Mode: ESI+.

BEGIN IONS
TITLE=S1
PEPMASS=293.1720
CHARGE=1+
293.1751 100 precursor
209.1186 82
57.0699 58 C4H9+
181.0492 42 C9H9O4+
237.1112 31 C13H17O4+ loss of C4H8
153.0546 29 C8H9O3+
210.1208 23
163.0399 11 C9H7O3+
252.2383 11
58.0727 11
218.1176 11
191.1083 10
163.1111 9 C11H15O+
97.1004 8 C7H13+
136.0837 8
128.1078 7
195.1005 7
238.1145 7
107.0852 7 C8H11+
139.0400 7 C7H7O3+
69.0701 7 C5H9+
137.0231 7 C7H5O3+
85.0260 7
241.1253 6
153.0940 6
252.1728 6
135.0801 6 C9H11O+
210.9080 5
END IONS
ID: C17H25O4+; most likely C17H24O4 as [M+H]+. No structure assigned. This scan alone may not settle the call. Elutes at 1091 s.

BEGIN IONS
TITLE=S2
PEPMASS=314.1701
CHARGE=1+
179.1044 100 C9H16NaO2+
314.1732 39 precursor
60.0567 38
180.1095 24
198.0866 23
296.1621 22 C17H23NNaO2+ loss of H2O
211.0782 22
144.0043 19
275.1227 17
136.0739 15 C6H11NNaO+
287.1485 13 C15H22NNaO3+•
106.0829 13
125.0936 11 C6H14NaO+
55.0161 9 CH4NaO+
150.1273 9 C10H16N+
277.1791 8 C17H25O3+ loss of NNa
269.0901 8
257.1533 7 C17H21O2+ loss of H4NNaO
229.0738 7
188.1534 6
158.9251 6
294.3391 5
299.1386 5
57.0336 5 C3H5O+
90.9782 5 C3NaO2+
213.1272 5 C15H17O+
171.1154 5
217.0664 4
END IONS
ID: Tentative composition C17H25NNaO3+. Elutes at 1092 s.

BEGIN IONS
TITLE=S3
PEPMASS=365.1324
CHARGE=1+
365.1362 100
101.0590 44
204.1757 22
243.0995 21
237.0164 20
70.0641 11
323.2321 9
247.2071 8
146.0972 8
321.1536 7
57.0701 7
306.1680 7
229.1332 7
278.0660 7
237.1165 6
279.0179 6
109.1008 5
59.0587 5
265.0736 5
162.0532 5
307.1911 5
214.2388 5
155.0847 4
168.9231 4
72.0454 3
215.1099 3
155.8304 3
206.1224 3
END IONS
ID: Small ions: 146.0972 C10H12N+, 109.1008 C8H13+, 57.0701 C4H9+. No confident formula. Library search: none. Elutes at 1093 s.

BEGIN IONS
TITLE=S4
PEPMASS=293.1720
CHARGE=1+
293.1754 100 precursor
209.1183 81 C12H17O3+ loss of C5H8O
153.0548 79 C8H9O3+
57.0701 77 C4H9+
237.1130 54 C13H17O4+ loss of C4H8
181.0506 53 C9H9O4+
111.0447 39 C6H7O2+
177.0914 26 C11H13O2+
139.0397 24 C7H7O3+
214.9171 18
163.0400 17 C9H7O3+
170.9280 16
112.0462 16
81.0702 15 C6H9+
192.1094 15
95.0860 14 C7H11+
140.9171 14
149.1336 14
182.0538 12
159.0787 11
149.0956 11 C10H13O+
58.0720 11
126.1246 11
125.0225 10 C6H5O3+
186.9223 10
232.9320 10
181.1260 10
219.0979 10
END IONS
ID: The ion is C17H25O4+. This scan alone may not settle the call. Elutes at 1094 s.

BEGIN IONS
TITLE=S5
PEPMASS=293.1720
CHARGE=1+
209.1181 100 C12H17O3+ loss of C5H8O
237.1120 82 C13H17O4+ loss of C4H8
293.1750 80 precursor
57.0695 72 C4H9+
181.0498 69 C9H9O4+
111.0447 41 C6H7O2+
163.0398 35 C9H7O3+
153.0556 28 C8H9O3+
109.1010 23 C8H13+
191.1046 18
196.1030 18
195.1010 17 C11H15O3+ loss of C6H10O
123.0797 16 C8H11O+
169.1610 15
125.0242 15 C6H5O3+
210.1212 13
251.1304 13
140.9128 13
173.9559 13
252.2385 12
219.1046 12
181.1225 12 C11H17O2+
55.0536 11 C4H7+
185.1311 11
113.0969 11 C7H13O+
214.9135 10
111.0812 10 C7H11O+
137.0227 10 C7H5O3+
END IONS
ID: The ion is C17H25O4+. This scan alone may not settle the call. Elutes at 1096 s.

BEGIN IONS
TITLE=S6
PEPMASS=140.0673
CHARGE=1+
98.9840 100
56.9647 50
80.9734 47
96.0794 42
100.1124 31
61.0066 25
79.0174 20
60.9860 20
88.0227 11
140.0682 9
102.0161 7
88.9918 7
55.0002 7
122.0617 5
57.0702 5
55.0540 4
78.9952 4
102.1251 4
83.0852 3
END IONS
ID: Neutral losses: CO2 to 96.0794. Small ions: 57.0702 C4H9+. No confident formula. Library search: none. Elutes at 1097 s.

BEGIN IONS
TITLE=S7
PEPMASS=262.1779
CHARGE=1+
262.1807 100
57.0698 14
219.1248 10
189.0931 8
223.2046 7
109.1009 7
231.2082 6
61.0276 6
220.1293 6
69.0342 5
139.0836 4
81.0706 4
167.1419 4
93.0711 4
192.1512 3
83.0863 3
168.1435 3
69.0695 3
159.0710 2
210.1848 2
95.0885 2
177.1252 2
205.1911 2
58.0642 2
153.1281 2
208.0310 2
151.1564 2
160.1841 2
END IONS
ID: Tentative composition C16H24NO2+. Elutes at 1099 s.

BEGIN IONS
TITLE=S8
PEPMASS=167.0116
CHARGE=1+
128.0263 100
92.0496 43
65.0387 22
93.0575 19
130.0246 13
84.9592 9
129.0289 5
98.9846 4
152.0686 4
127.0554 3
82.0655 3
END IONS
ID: Small ions: 92.0496 C6H6N+. No confident formula. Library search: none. Elutes at 1101 s.

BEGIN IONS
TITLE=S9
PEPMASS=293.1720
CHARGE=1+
181.0490 100 C9H9O4+
57.0698 88 C4H9+
237.1124 56 C13H17O4+ loss of C4H8
209.1172 55 C12H17O3+ loss of C5H8O
195.1015 46 C11H15O3+ loss of C6H10O
191.1061 39 C12H15O2+
111.0447 36 C6H7O2+
153.0559 35
210.1212 33
219.1019 28 C13H15O3+ loss of C4H10O
121.1019 21 C9H13+
81.0698 18 C6H9+
139.0747 17 C8H11O2+
125.0244 17 C6H5O3+
217.1174 16
194.1944 16
82.0636 15
105.0697 14 C8H9+
233.0674 13
55.0164 11
191.1428 11 C13H19O+
226.1068 11
151.0775 11
100.0831 11
135.0456 10
163.0361 10
211.0941 10
95.0859 10 C7H11+
END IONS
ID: Tentative composition C17H25O4+. This scan alone may not settle the call. Elutes at 1102 s.

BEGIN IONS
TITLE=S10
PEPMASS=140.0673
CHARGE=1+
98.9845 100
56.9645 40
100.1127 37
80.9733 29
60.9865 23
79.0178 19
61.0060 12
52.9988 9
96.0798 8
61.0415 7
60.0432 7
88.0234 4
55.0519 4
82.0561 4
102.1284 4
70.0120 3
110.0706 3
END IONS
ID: Tentative composition C5H11NNaO2+. This spectrum alone may not be enough to confirm it. Some main peaks are unassigned, so the spectrum may be mixed. Elutes at 1102 s.

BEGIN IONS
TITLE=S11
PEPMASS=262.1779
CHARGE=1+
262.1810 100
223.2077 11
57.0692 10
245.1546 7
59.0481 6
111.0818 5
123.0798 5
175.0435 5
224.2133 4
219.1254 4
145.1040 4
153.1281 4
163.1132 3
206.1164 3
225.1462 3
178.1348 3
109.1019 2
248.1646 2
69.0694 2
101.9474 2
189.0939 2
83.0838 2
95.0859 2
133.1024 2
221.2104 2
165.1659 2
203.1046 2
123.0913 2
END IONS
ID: The ion is C16H24NO2+. Elutes at 1102 s.

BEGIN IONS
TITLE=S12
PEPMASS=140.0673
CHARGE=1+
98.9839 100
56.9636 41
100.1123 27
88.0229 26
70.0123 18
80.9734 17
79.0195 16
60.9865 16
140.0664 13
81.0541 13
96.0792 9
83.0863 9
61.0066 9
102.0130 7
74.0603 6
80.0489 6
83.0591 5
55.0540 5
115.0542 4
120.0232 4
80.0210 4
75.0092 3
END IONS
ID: Small ions: 74.0603 C3H8NO+. No confident formula. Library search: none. Elutes at 1104 s.

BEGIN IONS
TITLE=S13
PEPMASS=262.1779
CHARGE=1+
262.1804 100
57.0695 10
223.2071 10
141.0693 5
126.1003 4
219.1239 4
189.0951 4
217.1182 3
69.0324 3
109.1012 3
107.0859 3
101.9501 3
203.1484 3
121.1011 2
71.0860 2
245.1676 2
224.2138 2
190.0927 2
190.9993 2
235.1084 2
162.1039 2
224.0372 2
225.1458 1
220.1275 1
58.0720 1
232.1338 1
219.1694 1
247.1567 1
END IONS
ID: Tentative composition C16H24NO2+. Elutes at 1104 s.

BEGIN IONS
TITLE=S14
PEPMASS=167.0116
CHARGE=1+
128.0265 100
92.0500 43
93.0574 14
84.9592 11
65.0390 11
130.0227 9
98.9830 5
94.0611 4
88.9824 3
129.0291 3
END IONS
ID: No confident formula. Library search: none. Elutes at 1107 s.

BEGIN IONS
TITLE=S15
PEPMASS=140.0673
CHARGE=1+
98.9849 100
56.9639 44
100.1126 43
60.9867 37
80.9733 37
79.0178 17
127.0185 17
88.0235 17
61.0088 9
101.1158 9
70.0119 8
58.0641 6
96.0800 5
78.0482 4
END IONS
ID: No confident formula. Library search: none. Elutes at 1107 s.

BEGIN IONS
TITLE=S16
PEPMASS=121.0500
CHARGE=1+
121.0512 100 precursor
94.0402 32 C4H4N3+ loss of HCN
67.0289 17 C3H3N2+ loss of C2H2N2
56.9643 8
93.0446 4
95.0427 2
61.0085 2
55.0541 2
79.0292 2 C4H3N2+ loss of CH2N2
107.0705 1
79.0531 1
77.0377 1
105.0699 1
74.9764 1
65.9933 1
80.0490 1
59.9654 1
END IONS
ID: Tentatively Purine, c1ncc2nc[nH]c2n1 (C5H4N4, [M+H]+). Elutes at 1109 s.
Possible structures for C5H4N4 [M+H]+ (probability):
- Purine, c1ncc2nc[nH]c2n1 (0.69)
- 2,4,7,8-tetrazabicyclo[4.2.1]nona-1(8),2,4,6(9)-tetraene, C1=NC=Nc2cc1[nH]n2 (0.03)
- something else (0.28)

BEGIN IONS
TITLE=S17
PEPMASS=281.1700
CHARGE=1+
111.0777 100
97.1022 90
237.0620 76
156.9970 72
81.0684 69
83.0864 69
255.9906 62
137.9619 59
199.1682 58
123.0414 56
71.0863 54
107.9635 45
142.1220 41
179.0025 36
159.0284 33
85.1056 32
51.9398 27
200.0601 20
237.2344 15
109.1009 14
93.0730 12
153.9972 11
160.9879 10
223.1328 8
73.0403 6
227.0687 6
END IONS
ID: Small ions: 83.0864 C6H11+, 73.0403 C2H5N2O+, 71.0863 C5H11+. No confident formula. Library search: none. Elutes at 1109 s.

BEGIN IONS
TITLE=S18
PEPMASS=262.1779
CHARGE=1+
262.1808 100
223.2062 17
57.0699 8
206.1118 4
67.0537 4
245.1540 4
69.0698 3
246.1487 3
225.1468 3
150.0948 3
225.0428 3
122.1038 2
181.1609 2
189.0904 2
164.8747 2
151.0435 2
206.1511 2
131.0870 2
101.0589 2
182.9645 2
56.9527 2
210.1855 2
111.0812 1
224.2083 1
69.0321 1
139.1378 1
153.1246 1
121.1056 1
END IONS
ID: The ion is C16H24NO2+. Elutes at 1110 s.

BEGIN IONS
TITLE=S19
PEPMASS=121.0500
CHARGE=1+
121.0512 100 precursor
94.0398 35 C4H4N3+ loss of HCN
67.0282 12 C3H3N2+ loss of C2H2N2
56.9636 7
70.0118 5
110.0851 4
52.0170 4
79.0194 4
67.0538 4
106.0645 3
107.0826 2
80.0511 2
74.9734 2
107.0696 2
93.0575 2
95.0389 1
61.0058 1
81.0699 1
88.0225 1
93.0444 1
END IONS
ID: C5H5N4+; most likely C5H4N4 as [M+H]+. No structure assigned. This spectrum alone may not be enough to confirm it. Elutes at 1112 s.
Possible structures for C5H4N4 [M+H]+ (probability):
- Purine, c1ncc2nc[nH]c2n1 (0.51)
- something else (0.49)

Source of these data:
Organism: Streptomyces sp.
Sample: extract: XAD resin adsorption; material: culture broth; strain: CBMAI 2043; medium: GYM
Title: Endophytic Streptomyces sp. CBMAI 2043
